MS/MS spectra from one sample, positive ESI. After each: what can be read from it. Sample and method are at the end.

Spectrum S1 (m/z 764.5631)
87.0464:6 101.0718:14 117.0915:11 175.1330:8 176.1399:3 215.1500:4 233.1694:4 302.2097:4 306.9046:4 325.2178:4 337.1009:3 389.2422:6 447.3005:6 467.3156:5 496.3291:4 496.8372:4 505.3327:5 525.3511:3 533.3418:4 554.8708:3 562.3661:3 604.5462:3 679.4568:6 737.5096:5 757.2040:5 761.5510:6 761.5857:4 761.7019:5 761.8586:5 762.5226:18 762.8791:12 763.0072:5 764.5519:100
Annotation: Tentative composition C42H79NNaO9+. Another ion of the same compound would help confirm this. Retention time: 9.1 min.

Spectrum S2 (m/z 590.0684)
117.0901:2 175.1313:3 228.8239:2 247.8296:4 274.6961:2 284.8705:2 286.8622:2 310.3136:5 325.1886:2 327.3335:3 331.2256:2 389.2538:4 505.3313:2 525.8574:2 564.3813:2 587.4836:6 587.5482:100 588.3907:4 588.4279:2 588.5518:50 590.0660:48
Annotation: Likely inorganic or metal-containing ion. Retention time: 9.1 min.

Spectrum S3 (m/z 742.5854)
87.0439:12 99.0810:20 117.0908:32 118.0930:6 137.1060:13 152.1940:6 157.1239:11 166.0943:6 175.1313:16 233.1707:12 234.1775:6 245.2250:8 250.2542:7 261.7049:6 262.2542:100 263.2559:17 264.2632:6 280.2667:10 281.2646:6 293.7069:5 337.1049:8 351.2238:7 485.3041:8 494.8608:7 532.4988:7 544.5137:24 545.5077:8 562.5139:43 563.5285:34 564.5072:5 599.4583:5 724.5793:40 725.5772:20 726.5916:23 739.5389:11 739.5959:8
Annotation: Ion C42H80NO9+, likely [M+H]+ of C42H79NO9; structure open. Retention time: 9.1 min.

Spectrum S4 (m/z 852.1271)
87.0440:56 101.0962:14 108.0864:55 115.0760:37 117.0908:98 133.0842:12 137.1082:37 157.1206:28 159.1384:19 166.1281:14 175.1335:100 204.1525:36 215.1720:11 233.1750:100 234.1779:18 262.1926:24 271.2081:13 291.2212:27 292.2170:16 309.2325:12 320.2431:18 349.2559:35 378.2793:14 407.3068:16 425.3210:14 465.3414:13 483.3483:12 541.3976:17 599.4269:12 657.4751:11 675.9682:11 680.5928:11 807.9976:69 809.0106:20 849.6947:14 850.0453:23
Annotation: Fragments with one fitting formula: 159.1384 C9H19O2+, 137.1082 C8H13N2+, 115.0760 C6H11O2+, 101.0962 C6H13O+, 87.0440 C4H7O2+. Retention time: 9.1 min.

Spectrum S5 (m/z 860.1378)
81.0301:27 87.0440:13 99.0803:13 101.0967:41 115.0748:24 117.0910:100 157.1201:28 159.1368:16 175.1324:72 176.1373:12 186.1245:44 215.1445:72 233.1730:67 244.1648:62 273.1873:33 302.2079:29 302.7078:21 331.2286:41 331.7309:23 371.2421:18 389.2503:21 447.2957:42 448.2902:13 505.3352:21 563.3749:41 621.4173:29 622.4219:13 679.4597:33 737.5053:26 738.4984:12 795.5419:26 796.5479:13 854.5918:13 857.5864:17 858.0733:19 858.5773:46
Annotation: Fragments with one fitting formula: 117.0910 C6H13O2+, 101.0967 C6H13O+, 87.0440 C4H7O2+. Retention time: 9.1 min.

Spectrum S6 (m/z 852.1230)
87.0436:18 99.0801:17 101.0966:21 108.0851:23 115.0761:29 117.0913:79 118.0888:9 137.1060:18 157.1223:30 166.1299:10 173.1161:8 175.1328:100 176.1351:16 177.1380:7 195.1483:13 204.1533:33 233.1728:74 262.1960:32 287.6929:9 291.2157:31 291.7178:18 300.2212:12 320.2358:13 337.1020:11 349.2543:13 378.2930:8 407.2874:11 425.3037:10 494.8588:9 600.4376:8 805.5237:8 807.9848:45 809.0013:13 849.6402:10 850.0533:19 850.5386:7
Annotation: Fragments with one fitting formula: 157.1223 C9H17O2+, 117.0913 C6H13O2+, 115.0761 C6H11O2+, 101.0966 C6H13O+, 87.0436 C4H7O2+. Retention time: 9.2 min.

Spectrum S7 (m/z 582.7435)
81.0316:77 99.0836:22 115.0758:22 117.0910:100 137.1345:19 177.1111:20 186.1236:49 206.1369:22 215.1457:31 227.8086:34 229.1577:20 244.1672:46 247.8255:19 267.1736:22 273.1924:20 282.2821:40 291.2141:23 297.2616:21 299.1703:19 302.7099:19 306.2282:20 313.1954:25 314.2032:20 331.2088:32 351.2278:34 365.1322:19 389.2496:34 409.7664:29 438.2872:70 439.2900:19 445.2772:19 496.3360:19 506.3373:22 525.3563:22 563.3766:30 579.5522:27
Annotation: Fragments with one fitting formula: 117.0910 C6H13O2+, 115.0758 C6H11O2+. Retention time: 9.2 min.

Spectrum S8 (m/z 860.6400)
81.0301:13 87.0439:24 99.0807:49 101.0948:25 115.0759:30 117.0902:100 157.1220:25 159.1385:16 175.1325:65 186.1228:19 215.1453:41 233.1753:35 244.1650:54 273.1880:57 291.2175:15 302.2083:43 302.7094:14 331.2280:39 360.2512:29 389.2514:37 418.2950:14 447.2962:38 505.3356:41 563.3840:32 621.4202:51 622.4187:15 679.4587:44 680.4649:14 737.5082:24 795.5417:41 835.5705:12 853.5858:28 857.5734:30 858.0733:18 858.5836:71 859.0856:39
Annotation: Fragments with one fitting formula: 159.1385 C9H19O2+, 115.0759 C6H11O2+, 99.0807 C6H11O+, 87.0439 C4H7O2+. Retention time: 9.2 min.

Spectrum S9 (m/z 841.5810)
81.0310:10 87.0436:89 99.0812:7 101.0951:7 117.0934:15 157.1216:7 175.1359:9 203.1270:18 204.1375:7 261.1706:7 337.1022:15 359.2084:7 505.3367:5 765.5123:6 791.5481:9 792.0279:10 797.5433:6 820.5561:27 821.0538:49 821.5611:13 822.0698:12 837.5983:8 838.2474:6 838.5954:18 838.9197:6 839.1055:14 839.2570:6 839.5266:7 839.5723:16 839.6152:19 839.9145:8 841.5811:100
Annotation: Fragments with one fitting formula: 99.0812 C6H11O+, 87.0436 C4H7O2+. Retention time: 9.2 min.

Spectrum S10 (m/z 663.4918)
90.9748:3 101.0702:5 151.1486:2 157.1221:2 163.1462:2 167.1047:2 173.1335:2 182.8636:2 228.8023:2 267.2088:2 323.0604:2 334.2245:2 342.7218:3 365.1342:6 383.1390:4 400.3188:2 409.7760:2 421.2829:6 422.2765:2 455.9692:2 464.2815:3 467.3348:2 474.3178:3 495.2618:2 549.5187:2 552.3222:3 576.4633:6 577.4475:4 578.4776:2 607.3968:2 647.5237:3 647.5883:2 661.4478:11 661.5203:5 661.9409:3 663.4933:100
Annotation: Tentative composition C36H68N2NaO7+. This scan alone may not settle the call. Retention time: 9.2 min.

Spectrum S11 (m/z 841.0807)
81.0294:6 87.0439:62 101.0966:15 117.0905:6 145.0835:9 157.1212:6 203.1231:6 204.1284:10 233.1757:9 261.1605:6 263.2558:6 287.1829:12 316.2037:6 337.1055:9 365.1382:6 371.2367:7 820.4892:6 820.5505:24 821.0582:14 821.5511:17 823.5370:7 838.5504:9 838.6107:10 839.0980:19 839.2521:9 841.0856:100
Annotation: Fragments with one fitting formula: 101.0966 C6H13O+, 87.0439 C4H7O2+. Retention time: 9.2 min.

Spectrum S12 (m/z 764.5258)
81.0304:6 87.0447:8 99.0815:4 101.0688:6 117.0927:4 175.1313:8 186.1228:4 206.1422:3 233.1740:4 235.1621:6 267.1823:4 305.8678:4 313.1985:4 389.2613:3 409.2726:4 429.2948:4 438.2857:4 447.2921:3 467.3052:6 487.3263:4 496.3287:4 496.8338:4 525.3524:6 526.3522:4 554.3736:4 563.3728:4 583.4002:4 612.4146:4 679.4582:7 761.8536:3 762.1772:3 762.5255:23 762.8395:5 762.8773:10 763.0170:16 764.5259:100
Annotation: Tentative composition C43H75NO8P+. This scan alone may not settle the call. Retention time: 9.2 min.

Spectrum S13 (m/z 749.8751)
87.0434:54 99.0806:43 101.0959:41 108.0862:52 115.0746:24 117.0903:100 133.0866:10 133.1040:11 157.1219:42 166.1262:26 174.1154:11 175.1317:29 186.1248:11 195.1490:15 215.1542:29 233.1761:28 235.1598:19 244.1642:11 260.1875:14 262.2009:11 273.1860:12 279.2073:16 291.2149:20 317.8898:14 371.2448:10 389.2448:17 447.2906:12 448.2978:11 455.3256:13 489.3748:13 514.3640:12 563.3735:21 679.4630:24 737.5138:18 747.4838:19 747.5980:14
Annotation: Fragments with one fitting formula: 133.0866 C6H13O3+, 99.0806 C6H11O+, 87.0434 C4H7O2+. Retention time: 9.2 min.

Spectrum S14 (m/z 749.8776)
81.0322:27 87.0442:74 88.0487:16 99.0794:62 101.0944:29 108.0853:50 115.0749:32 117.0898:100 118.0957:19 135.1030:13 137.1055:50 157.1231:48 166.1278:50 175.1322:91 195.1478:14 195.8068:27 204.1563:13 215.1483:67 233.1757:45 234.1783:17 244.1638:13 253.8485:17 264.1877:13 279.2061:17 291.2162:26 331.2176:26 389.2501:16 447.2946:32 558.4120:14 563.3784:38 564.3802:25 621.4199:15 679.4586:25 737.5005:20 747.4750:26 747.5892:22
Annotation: Fragments with one fitting formula: 157.1231 C9H17O2+, 87.0442 C4H7O2+. Retention time: 9.2 min.

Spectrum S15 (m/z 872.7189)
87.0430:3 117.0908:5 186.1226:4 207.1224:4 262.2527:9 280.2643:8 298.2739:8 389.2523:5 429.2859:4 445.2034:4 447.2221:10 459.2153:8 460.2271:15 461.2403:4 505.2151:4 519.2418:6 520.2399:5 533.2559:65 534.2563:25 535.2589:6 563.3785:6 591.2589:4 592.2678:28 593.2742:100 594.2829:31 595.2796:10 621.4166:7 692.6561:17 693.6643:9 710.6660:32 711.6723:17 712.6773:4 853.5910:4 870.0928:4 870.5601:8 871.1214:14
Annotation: The ion is C50H98NO10+. Retention time: 9.3 min.

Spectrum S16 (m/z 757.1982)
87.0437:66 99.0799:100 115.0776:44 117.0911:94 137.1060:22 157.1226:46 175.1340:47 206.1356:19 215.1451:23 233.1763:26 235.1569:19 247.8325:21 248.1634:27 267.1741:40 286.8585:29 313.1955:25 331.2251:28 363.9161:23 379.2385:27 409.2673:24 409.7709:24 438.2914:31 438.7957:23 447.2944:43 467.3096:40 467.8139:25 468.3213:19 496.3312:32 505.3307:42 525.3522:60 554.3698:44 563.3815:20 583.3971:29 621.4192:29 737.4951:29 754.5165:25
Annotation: Fragments with one fitting formula: 157.1226 C9H17O2+, 117.0911 C6H13O2+, 87.0437 C4H7O2+. Retention time: 9.3 min.

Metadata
Organism or sample type: Homo sapiens
MS platform: maXis
Preparation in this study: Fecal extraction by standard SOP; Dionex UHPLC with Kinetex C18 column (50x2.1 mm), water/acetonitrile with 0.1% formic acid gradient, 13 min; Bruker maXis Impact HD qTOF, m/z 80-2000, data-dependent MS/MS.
Material: feces
Project: Danone fermentation study
